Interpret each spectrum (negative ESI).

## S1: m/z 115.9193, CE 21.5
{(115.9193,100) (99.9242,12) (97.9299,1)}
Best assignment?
Likely inorganic or metal-containing ion. This scan alone may not settle the call. Confidence 0.78. Observed at 30.0 min.

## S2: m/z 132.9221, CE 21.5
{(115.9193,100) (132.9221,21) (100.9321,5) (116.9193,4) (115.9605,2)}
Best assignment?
Likely inorganic or metal-containing ion. This scan alone may not settle the call. Confidence 0.78. Observed at 30.0 min.

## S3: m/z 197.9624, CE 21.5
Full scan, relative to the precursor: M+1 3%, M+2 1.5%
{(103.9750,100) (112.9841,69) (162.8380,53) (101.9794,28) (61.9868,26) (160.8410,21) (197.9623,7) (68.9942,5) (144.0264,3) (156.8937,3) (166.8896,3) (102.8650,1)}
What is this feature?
Likely inorganic or metal-containing ion. Confidence 0.80. Observed at 30.0 min.

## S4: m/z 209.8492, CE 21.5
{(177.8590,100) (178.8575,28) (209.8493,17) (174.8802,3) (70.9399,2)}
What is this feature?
Likely inorganic or metal-containing ion. Confidence 0.80. Observed at 30.0 min.

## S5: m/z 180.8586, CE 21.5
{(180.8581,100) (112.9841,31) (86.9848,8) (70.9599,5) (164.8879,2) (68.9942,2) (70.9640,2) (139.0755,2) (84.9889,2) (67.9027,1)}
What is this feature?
Likely inorganic or metal-containing ion. Confidence 0.80. The spectrum may be mixed. Observed at 30.0 min.

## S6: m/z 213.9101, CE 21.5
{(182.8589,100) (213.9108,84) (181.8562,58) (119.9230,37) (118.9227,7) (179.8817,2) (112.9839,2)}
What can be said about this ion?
Likely inorganic or metal-containing ion. Confidence 0.80. The spectrum may be mixed. Observed at 30.0 min.

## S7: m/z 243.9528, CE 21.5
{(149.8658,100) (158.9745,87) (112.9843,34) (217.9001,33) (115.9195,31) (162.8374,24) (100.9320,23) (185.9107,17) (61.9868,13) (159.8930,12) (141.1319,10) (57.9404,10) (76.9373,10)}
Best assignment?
Likely inorganic or metal-containing ion. Confidence 0.80. The spectrum may be mixed. Observed at 30.0 min.

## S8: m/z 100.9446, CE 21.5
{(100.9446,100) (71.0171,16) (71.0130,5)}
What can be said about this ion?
Likely inorganic or metal-containing ion. This scan alone may not settle the call. Confidence 0.78. The spectrum may be mixed. Observed at 30.0 min.

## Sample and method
Sample origin: Solanum lycopersicum
MS platform: Thermo Q Exactive Plus Orbitrap
Study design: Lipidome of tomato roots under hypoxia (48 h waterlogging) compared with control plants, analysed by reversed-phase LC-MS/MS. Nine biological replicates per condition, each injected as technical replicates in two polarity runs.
Method: C30 reversed phase, negative mode
Extract: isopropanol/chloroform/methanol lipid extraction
Treatment: hypoxia (48 h waterlogging)
Material: roots
Strain: Moneymaker
Title: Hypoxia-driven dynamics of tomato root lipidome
